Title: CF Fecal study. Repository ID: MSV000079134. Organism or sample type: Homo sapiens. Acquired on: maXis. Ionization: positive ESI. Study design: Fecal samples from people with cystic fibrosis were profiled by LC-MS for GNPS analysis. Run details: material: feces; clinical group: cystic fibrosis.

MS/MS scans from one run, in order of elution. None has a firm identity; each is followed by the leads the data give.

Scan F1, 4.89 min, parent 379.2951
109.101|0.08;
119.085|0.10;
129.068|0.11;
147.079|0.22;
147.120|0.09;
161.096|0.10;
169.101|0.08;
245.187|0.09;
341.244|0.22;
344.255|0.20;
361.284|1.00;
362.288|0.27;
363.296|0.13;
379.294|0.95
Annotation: Ion formula probably C22H39N2O3+. A better scan would help confirm this.

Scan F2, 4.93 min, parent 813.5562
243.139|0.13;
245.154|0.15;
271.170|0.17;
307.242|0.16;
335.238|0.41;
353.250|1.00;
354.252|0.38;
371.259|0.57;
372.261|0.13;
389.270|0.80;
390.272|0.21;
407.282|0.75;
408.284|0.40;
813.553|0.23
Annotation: Composition C48H77O10+; not identified further.

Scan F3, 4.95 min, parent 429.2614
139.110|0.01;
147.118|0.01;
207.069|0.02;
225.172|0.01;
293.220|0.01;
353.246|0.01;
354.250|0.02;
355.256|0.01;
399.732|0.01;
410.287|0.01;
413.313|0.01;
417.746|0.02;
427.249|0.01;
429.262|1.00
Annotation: Composition C24H38NaO5+; not identified further. A better scan would help confirm this.

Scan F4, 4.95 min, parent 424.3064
197.133|0.14 C15H17+;
213.164|0.15 C16H21+;
243.139|0.27;
307.241|0.14 C23H31+ (loss of CH11NO5);
335.237|0.27 C24H31O+ (loss of H11NO4);
336.237|0.15;
353.247|1.00 C24H33O2+ (loss of H9NO3);
354.249|0.37;
371.259|0.62 C24H35O3+ (loss of 2 H2O + NH3);
372.262|0.19;
389.268|0.80 C24H37O4+ (loss of H2O + NH3);
390.272|0.22;
407.279|0.51 C24H39O5+ (loss of NH3);
408.283|0.14
Annotation: [M+NH4]+ of C24H38O5, probably 3-alpha-7-beta-12-keto, CC(CCC(=O)O)C1CCC2C3C(O)CC4CC(O)CCC4(C)C3CC(=O)C12C. Likely class: Steroids and steroid derivatives.
Chance of each structure for C24H38O5 [M+NH4]+: 0.79 3-alpha-7-beta-12-keto, CC(CCC(=O)O)C1CCC2C3C(O)CC4CC(O)CCC4(C)C3CC(=O)C12C; 0.21 other

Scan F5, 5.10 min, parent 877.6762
159.116|0.10;
173.131|0.08;
337.253|0.21 C24H33O+;
353.248|0.31 C24H33O2+;
354.251|0.12;
355.263|1.00 C24H35O2+;
356.266|0.12;
357.276|0.09;
371.259|0.12 C24H35O3+;
373.274|0.39 C24H37O3+;
374.275|0.07;
384.276|0.08;
385.309|0.30 C26H41O2+;
386.315|0.15
Annotation: Composition C52H93O10+; not identified further. A better scan would help confirm this.
Chance of each structure for C26H46O5 [2M+H]+: 0.17 CC(O)C(O)CCC(C)C1CCC2C3C(O)CC4CC(O)CCC4(C)C3CC(O)C12C; 0.09 CC(CCC(O)CCO)C1CCC2C3C(O)CC4CC(O)CCC4(C)C3CC(O)C12C; 0.74 other

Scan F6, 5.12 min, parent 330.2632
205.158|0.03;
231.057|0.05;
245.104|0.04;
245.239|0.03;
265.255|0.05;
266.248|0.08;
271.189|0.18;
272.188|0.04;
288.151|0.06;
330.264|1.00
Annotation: Ion formula probably C18H36NO4+.

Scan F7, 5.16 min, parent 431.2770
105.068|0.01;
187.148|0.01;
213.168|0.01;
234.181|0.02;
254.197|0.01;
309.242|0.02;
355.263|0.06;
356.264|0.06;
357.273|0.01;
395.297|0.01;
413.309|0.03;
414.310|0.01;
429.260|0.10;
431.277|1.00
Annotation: Composition C24H40NaO5+; not identified further.

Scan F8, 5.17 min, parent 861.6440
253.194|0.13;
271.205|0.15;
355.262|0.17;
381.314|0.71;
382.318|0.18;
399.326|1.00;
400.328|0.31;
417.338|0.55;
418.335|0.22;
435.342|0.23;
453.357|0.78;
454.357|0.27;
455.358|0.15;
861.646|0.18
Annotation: No confident formula. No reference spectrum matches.

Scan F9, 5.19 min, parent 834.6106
337.253|0.05 C24H33O+;
355.265|1.00;
356.267|0.33;
357.270|0.03;
373.275|0.66 C24H37O3+;
374.277|0.17;
391.283|0.04;
426.323|0.63 C24H44NO5+;
427.325|0.14;
431.277|0.10 C26H39O5+;
817.584|0.41 C48H81O10+ (loss of NH3);
818.588|0.23 C48H82O10+•;
819.589|0.05;
834.608|0.03 C48H84NO10+ precursor
Annotation: Composition C48H84NO10+; not identified further. Likely class: Steroids and steroid derivatives.

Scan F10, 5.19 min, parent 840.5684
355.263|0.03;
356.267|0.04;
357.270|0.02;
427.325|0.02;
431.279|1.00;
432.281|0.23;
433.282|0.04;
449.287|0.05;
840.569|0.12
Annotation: Ion formula probably C48H80NaO10+. The selected precursor is its M+1 isotope peak.

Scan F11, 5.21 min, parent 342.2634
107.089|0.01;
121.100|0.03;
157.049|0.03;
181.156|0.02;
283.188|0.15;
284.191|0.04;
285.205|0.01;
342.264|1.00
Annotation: Ion formula probably C19H36NO4+. A better scan would help confirm this.

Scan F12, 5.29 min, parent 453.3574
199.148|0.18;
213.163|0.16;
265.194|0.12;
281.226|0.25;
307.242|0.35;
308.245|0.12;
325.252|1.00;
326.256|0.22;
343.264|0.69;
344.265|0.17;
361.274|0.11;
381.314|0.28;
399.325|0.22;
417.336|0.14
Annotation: Ion formula probably C27H49O5+. Much of the strong signal is not assigned to this ion.

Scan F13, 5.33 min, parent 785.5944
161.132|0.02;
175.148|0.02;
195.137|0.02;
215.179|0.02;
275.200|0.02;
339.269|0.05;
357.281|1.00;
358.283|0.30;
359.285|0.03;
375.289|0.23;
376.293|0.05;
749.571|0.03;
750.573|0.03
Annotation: Composition C48H81O8+; not identified further.

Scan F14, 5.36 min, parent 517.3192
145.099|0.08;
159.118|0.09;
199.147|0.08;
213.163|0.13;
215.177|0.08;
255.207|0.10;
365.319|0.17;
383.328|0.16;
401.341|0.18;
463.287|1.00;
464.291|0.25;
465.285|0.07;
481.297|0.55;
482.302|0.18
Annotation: Neutral losses: 2 H2O to 481.297, 3 H2O to 463.287. No confident formula. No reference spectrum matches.

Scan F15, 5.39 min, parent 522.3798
132.102|0.17 C6H14NO2+;
209.132|0.14 C16H17+;
213.163|0.10 C16H21+;
214.143|0.06 C11H20NO3+;
227.143|0.09 C16H19O+;
227.180|0.08 C17H23+;
319.242|0.13;
337.253|0.27;
338.255|0.09;
468.348|1.00 C30H46NO3+ (loss of 3 H2O);
469.350|0.31;
486.359|0.47 C30H48NO4+ (loss of 2 H2O);
487.361|0.16;
504.367|0.18 C30H50NO5+ (loss of H2O)
Annotation: [M+H]+ of C30H51NO6; probably Leucocholic acid, CC(C)CC(NC(=O)CCC(C)C1CCC2C3C(O)CC4CC(O)CCC4(C)C3CC(O)C12C)C(=O)O or a near isomer.
Chance of each structure for C30H51NO6 [M+H]+: 0.32 Leucocholic acid, CC(C)CC(NC(=O)CCC(C)C1CCC2C3C(O)CC4CC(O)CCC4(C)C3CC(O)C12C)C(=O)O; 0.09 Ile-CA, CCC(C)C(NC(=O)CCC(C)C1CCC2C3C(O)CC4CC(O)CCC4(C)C3CC(O)C12C)C(=O)O; 0.07 CC(CCC(=O)NCCCCCC(=O)O)C1CCC2C3C(O)CC4CC(O)CCC4(C)C3CC(O)C12C; 0.52 other

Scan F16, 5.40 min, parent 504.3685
119.087|0.10;
131.084|0.10;
133.103|0.11;
143.085|0.10 C11H11+;
157.102|0.19;
159.117|0.12 C12H15+;
171.116|0.10 C13H15+;
173.132|0.10 C13H17+;
227.179|0.13 C17H23+;
253.196|0.12;
379.296|0.19;
454.332|1.00 C29H44NO3+ (loss of CH6O2);
468.346|0.32 C30H46NO3+ (loss of 2 H2O);
472.342|0.57 C29H46NO4+ (loss of CH4O)
Annotation: Ion formula probably C30H50NO5+.

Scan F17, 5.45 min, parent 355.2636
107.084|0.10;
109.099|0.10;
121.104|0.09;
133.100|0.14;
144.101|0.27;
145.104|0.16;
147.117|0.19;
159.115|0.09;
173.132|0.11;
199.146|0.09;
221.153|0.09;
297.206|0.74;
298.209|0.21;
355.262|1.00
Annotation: Ion formula probably C24H35O2+.

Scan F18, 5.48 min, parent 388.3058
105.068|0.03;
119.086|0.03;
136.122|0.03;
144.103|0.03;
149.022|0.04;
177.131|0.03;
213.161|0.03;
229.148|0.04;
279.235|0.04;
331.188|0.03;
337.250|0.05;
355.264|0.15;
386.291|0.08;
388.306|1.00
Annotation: Low-mass fragments fit 119.086 C9H11+. No confident formula. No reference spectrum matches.

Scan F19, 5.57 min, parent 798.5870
245.153|0.08 C16H21O2+;
337.253|0.09 C24H33O+;
355.261|1.00 C24H35O2+;
356.266|0.34;
357.277|0.22 C24H37O2+;
373.273|0.97 C24H37O3+;
374.275|0.20;
391.284|0.62 C24H39O4+;
392.286|0.21;
407.284|0.11 C27H37NO2+•;
408.310|0.58 C24H42NO4+;
409.315|0.30 C21H45O7+;
413.262|0.09;
783.587|0.07
Annotation: [2M+NH4]+ of C24H38O4; probably 7alpha-hydroxy-3-oxo-5beta-cholan-24-oate, CC(CCC(=O)O)C1CCC2C3C(O)CC4CC(=O)CCC4(C)C3CCC12C or a near isomer. This ion alone may not settle the call.

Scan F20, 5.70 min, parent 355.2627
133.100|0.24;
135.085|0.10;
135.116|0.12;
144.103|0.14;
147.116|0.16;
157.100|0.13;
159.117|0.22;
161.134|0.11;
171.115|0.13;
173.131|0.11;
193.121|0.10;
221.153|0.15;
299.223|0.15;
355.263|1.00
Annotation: Ion formula probably C24H35O2+.

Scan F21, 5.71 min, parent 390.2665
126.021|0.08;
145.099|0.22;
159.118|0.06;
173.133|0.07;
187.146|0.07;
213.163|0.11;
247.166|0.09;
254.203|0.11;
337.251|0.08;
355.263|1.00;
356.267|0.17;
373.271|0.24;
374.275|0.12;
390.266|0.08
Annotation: Ion formula probably C23H36NO4+. A better scan would help confirm this. Much of the strong signal is not assigned to this ion.

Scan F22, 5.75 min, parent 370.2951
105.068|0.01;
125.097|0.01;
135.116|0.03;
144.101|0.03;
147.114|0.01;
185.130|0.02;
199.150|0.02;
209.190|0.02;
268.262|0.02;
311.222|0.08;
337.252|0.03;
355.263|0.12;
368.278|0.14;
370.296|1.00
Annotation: Ion formula probably C21H40NO4+.

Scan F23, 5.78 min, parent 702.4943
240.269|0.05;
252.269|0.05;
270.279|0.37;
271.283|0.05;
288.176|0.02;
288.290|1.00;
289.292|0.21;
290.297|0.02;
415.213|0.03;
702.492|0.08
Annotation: Ranked ion formulas (unconfirmed): C41H68NO8+ 0.77. Top candidate: [M+H]+ of C41H67NO8. If C41H68NO8+: main product ions: 288.290 C17H38NO2+, 270.279 C17H36NO+, 252.269 C17H34N+, 240.269 C16H34N+. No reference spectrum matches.

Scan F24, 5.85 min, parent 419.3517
107.085|0.13 C8H11+;
135.118|0.13;
159.117|0.12 C12H15+;
173.130|0.10;
175.145|0.13;
189.163|0.09 C14H21+;
203.181|0.10;
214.170|0.10 C16H22+•;
221.191|0.09;
301.253|0.09 C21H33O+ (loss of C6H14O2);
383.331|1.00 C27H43O+ (loss of 2 H2O);
384.331|0.20;
401.339|0.51 C27H45O2+ (loss of H2O);
402.342|0.14
Annotation: Composition C27H47O3+; not identified further. A better scan would help confirm this.

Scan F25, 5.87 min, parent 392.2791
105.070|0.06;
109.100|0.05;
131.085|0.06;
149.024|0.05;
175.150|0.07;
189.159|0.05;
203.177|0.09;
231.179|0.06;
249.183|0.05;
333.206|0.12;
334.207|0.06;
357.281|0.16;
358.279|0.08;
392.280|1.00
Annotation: Ion formula probably C23H38NO4+.

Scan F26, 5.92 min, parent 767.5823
149.135|0.06;
161.133|0.07 C12H17+;
163.148|0.05 C12H19+;
189.161|0.07;
201.164|0.06 C15H21+;
243.211|0.05 C18H27+;
247.167|0.05;
257.227|0.04 C19H29+;
339.266|0.05 C24H35O+;
357.279|1.00 C24H37O2+;
358.283|0.33;
375.290|0.20 C24H39O3+;
376.295|0.05;
377.294|0.05
Annotation: [M+H]+ of C48H78O7; a weak lead is CC(CCC(=O)OC1CCC2(C)C(CCC3C2CC(O)C2(C)C(C(C)CCC(=O)O)CCC32)C1)C1CCC2C3CCC4CC(O)CCC4(C)C3CC(O)C12C or something close to it. Likely class: Steroids and steroid derivatives.
Chance of each structure for C48H78O7 [M+H]+: 0.12 CC(CCC(=O)OC1CCC2(C)C(C1)CC(O)C1C2CCC2(C)C(C(C)CCC(=O)O)CCC12)C1CCC2C3C(O)CC4CC(O)CCC4(C)C3CCC12C; 0.08 CC(CCC(=O)OC1CCC2(C)C(CCC3C2CC(O)C2(C)C(C(C)CCC(=O)O)CCC32)C1)C1CCC2C3CCC4CC(O)CCC4(C)C3CC(O)C12C; 0.03 CC(CCC(=O)O)C1CCC2C3C(O)CC4CC(OC(=O)CCC(C)C5CCC6C7CCC8CC(O)CCC8(C)C7CC(O)C56C)CCC4(C)C3CCC12C; 0.03 CC(CCC(=O)OC1CCC2(C)C(C1)CC(O)C1C2CCC2(C)C(C(C)CCC(=O)O)CCC12)C1CCC2C3CC(O)C4CC(O)CCC4(C)C3CCC12C; 0.03 CC(CCC(=O)OC1CC2CC(O)CCC2(C)C2CCC3(C)C(C(C)CCC(=O)O)CCC3C12)C1CCC2C3C(O)CC4CC(O)CCC4(C)C3CCC12C; 0.71 other

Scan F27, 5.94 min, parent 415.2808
135.116|0.05 C10H15+;
144.102|0.06;
147.116|0.05 C11H15+;
149.132|0.03 C11H17+;
163.150|0.11;
181.113|0.04;
187.142|0.05;
193.123|0.05 C12H17O2+;
195.145|0.03;
357.277|0.23;
358.286|0.05 C24H38O2+•;
359.292|0.06;
395.235|0.04;
415.281|1.00 C24H40NaO4+ precursor
Annotation: Ion formula probably C24H40NaO4+.
Chance of each structure for C24H40O4 [M+Na]+: 0.08 CC(CC(O)C(=O)O)C1CCC2C3CCC4CC(O)CCC4(C)C3CCC12C; 0.05 ChenoDeoxyCholic acid, CC(CCC(=O)O)C1CCC2C3C(O)CC4CC(O)CCC4(C)C3CCC12C; 0.03 2beta,3alpha-Dihydroxy-5beta-cholan-24-oic Acid, CC(CCC(=O)O)C1CCC2C3CCC4CC(O)C(O)CC4(C)C3CCC12C; 0.03 1beta,3alpha-Dihydroxy-5beta-cholan-24-oic Acid, CC(CCC(=O)O)C1CCC2C3CCC4CC(O)CC(O)C4(C)C3CCC12C; 0.03 Hyodeoxycholic acid, CC(CCC(=O)O)C1CCC2C3CC(O)C4CC(O)CCC4(C)C3CCC12C; 0.78 other

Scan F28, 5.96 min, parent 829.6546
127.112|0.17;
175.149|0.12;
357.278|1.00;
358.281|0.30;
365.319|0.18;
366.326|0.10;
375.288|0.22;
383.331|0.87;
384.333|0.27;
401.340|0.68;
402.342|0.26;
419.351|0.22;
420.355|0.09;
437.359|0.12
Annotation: Low-mass fragments fit 127.112 C8H15O+. No confident formula. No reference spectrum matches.

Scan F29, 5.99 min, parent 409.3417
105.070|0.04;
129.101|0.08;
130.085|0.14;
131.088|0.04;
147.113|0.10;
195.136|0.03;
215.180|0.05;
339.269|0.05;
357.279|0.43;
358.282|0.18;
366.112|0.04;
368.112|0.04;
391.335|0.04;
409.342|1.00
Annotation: Ion formula probably C24H45N2O3+. A better scan would help confirm this.
